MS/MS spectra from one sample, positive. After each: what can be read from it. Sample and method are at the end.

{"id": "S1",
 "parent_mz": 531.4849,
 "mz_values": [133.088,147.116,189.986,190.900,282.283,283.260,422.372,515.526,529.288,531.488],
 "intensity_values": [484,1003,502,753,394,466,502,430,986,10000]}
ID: The ion is C32H64N2NaO2+. Another ion of the same compound would help confirm this. Elutes at 580 s.

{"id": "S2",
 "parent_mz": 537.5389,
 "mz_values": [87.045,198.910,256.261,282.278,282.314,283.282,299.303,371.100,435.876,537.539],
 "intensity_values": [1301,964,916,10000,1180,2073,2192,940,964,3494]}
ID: Tentative composition C34H69N2O2+. A better scan would help confirm this. Elutes at 547 s.
Candidates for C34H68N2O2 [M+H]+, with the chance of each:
- N-[2-(hexadecanoylamino)ethyl]hexadecanamide, CCCCCCCCCCCCCCCC(=O)NCCNC(=O)CCCCCCCCCCCCCCC 0.27
- 2-hexyl-N-[2-(2-hexyldecanoylamino)ethyl]decanamide, CCCCCCCCC(CCCCCC)C(=O)NCCNC(=O)C(CCCCCC)CCCCCCCC 0.04
- none of these 0.69
Peaks:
- 256.261: C16H34NO+
- 282.278: C18H36NO+
- 282.314: C19H40N+
- 537.539: C34H69N2O2+ precursor

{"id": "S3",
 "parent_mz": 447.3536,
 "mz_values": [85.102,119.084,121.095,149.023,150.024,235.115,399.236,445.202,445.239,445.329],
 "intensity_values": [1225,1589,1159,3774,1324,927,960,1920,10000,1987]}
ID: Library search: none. No formula scored well. Fragments with one fitting formula: 85.102 C6H13+. Elutes at 552 s.

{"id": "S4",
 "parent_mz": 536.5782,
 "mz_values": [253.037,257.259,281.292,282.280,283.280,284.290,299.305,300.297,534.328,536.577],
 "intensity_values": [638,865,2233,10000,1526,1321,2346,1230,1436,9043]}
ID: Tentative composition C36H74NO+. A better scan would help confirm this. Elutes at 571 s.

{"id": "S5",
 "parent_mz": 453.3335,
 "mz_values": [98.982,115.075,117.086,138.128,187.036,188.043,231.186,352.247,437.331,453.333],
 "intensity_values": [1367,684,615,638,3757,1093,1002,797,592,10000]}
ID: Tentative composition C30H45O3+. A better scan would help confirm this. Elutes at 552 s.

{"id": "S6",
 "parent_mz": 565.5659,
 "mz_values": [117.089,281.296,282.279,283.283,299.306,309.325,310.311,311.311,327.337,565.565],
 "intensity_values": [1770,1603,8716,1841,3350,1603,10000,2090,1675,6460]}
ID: [M+H]+ of C36H72N2O2; probably N-[2-(hexadecanoylamino)ethyl]octadecanamide, CCCCCCCCCCCCCCCCCC(=O)NCCNC(=O)CCCCCCCCCCCCCCC or a near isomer. Elutes at 533 s.
Candidates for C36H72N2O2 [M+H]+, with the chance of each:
- N-[2-(hexadecanoylamino)ethyl]octadecanamide, CCCCCCCCCCCCCCCCCC(=O)NCCNC(=O)CCCCCCCCCCCCCCC 0.71
- none of these 0.29
Peaks:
- 282.279: C18H36NO+
- 299.306: C18H39N2O+
- 309.325: C20H41N2+
- 310.311: C20H40NO+
- 327.337: C20H43N2O+
- 565.565: C36H73N2O2+ precursor

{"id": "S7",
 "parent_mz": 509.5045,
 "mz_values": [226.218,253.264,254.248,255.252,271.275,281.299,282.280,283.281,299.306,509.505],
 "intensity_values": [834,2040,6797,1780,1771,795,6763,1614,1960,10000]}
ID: Tentative composition C32H65N2O2+. A better scan would help confirm this. Elutes at 580 s.
Peaks:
- 253.264: C16H33N2+
- 254.248: C16H32NO+
- 271.275: C16H35N2O+
- 282.280: C18H36NO+
- 299.306: C18H39N2O+
- 509.505: C32H65N2O2+ precursor

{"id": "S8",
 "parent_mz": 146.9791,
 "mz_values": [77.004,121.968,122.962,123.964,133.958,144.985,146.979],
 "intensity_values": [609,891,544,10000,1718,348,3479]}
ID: Likely inorganic or metal-containing ion. Elutes at 604 s.

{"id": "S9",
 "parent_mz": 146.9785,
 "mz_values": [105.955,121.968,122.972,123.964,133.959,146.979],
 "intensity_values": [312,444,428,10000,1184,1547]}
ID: Likely inorganic or metal-containing ion. Elutes at 630 s.

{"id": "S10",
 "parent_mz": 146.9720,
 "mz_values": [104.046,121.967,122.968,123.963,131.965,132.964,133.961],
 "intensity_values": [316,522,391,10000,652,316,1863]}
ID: Likely inorganic or metal-containing ion. Elutes at 629 s.

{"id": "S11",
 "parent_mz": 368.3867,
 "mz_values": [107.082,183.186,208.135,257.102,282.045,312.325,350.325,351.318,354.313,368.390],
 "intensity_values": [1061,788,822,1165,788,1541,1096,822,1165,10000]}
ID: Tentative composition C24H50NO+. A better scan would help confirm this. Elutes at 554 s.

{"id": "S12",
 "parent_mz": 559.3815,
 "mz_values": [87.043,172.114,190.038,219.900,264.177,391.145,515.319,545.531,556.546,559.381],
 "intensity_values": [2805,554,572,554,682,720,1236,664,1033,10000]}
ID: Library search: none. No formula scored well. Fragments with one fitting formula: 87.043 C4H7O2+. Elutes at 611 s.

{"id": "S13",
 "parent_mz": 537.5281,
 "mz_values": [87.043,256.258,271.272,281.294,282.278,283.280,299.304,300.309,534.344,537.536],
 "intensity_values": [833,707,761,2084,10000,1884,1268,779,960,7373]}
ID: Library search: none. No formula scored well. Fragments with one fitting formula: 87.043 C4H7O2+. Elutes at 560 s.

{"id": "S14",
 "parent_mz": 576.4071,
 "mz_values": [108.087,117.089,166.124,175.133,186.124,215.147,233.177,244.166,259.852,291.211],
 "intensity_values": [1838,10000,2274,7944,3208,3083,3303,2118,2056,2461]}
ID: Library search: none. No formula scored well. Elutes at 542 s.

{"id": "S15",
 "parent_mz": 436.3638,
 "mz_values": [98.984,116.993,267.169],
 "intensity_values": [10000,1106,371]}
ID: Tentatively Tris(2-ethylhexyl)phosphate, CCCCC(CC)COP(=O)(OCC(CC)CCCC)OCC(CC)CCCC or a related isomer (C24H51O4P, [M+H]+). The selected precursor is its M+1 isotope peak. Elutes at 549 s.

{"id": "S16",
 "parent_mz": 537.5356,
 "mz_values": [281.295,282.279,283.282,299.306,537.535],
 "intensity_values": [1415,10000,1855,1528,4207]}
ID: Tentatively N-[2-(hexadecanoylamino)ethyl]hexadecanamide, CCCCCCCCCCCCCCCC(=O)NCCNC(=O)CCCCCCCCCCCCCCC or a related isomer (C34H68N2O2, [M+H]+). Likely class: Fatty Acyls. Elutes at 626 s.
Candidates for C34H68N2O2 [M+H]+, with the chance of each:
- N-[2-(hexadecanoylamino)ethyl]hexadecanamide, CCCCCCCCCCCCCCCC(=O)NCCNC(=O)CCCCCCCCCCCCCCC 0.68
- none of these 0.32
Peaks:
- 281.295: C18H37N2+
- 282.279: C18H36NO+
- 299.306: C18H39N2O+
- 537.535: C34H69N2O2+ precursor

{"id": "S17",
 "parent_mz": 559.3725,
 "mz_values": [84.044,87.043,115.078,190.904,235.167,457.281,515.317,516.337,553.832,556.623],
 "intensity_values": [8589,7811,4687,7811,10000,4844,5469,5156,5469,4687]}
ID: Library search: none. No formula scored well. Fragments with one fitting formula: 87.043 C4H7O2+, 84.044 C4H6NO+. Often a marker: 84.044 (glutamate or glutamine fragment); isomers are possible. Elutes at 574 s.

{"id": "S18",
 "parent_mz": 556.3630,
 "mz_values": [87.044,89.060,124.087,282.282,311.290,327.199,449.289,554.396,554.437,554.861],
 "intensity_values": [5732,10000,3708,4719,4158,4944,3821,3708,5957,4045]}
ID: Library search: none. No formula scored well. Fragments with one fitting formula: 89.060 C4H9O2+, 87.044 C4H7O2+. Often a marker: 89.060 (polyethylene glycol unit); isomers are possible. Elutes at 569 s.

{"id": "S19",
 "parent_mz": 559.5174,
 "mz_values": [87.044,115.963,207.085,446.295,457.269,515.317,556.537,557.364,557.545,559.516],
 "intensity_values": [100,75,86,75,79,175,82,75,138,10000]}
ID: Tentative composition C34H68N2NaO2+. Another ion of the same compound would help confirm this. Elutes at 625 s.

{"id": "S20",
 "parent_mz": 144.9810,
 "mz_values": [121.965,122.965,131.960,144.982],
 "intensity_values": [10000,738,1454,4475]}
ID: Tentative composition C2H7ClO3P+. A better scan would help confirm this. Some main peaks are unassigned, so the spectrum may be mixed. Elutes at 592 s.

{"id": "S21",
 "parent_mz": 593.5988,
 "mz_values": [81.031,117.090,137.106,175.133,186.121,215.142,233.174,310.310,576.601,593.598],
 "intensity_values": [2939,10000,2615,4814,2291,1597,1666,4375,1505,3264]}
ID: Tentative composition C38H77N2O2+. A better scan would help confirm this. Some main peaks are unassigned, so the spectrum may be mixed. Elutes at 555 s.

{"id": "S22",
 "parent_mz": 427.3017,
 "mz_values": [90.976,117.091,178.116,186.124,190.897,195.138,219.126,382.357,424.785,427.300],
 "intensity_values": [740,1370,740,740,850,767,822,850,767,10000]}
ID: Tentative composition C22H44NaO6+. A better scan would help confirm this. Elutes at 566 s.

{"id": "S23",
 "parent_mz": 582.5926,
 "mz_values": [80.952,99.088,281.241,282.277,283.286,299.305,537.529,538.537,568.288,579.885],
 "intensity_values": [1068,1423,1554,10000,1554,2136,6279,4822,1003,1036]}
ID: Tentative composition C36H76N3O2+. A better scan would help confirm this. Elutes at 626 s.

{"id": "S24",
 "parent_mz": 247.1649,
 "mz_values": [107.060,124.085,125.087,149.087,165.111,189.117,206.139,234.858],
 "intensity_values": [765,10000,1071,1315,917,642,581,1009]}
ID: Tentative composition C12H19N6+. A better scan would help confirm this. Some main peaks are unassigned, so the spectrum may be mixed. Elutes at 585 s.

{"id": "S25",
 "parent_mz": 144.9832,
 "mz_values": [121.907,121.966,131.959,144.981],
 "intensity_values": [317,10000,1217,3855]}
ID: Tentative composition C5H2N2NaS+. A better scan would help confirm this. Some main peaks are unassigned, so the spectrum may be mixed. Elutes at 603 s.

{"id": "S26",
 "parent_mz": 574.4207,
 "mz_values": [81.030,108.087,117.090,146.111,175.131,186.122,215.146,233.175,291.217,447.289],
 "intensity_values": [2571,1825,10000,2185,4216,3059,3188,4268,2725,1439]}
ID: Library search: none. No formula scored well. Elutes at 540 s.

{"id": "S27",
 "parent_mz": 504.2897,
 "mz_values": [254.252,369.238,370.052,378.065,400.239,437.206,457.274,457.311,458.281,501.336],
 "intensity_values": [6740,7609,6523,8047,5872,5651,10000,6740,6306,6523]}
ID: Tentative composition C26H43NNaO7+. A better scan would help confirm this. Elutes at 612 s.

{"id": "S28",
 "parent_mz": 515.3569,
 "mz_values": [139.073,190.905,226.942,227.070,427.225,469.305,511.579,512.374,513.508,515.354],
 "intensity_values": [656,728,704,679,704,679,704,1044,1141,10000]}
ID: Tentative composition C28H51O8+. A better scan would help confirm this. Elutes at 595 s.

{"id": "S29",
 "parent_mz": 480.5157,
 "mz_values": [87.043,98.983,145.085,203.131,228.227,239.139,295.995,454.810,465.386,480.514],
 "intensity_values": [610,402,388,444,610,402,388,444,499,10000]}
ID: Tentative composition C32H66NO+. A better scan would help confirm this. Elutes at 564 s.

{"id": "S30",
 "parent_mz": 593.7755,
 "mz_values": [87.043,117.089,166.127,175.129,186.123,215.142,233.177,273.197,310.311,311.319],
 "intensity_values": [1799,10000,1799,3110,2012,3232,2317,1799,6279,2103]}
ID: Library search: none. No formula scored well. Fragments with one fitting formula: 87.043 C4H7O2+. Elutes at 546 s.

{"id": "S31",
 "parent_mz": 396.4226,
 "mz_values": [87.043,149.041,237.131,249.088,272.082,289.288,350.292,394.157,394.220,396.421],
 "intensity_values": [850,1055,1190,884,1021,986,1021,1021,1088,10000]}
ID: Tentative composition C26H54NO+. A better scan would help confirm this. Elutes at 562 s.

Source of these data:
Mass spectrometer: maXis
Study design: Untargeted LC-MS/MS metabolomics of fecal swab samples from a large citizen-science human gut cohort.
Run details: run type: blank
Dataset: AmericanGut3K dataset
Accession: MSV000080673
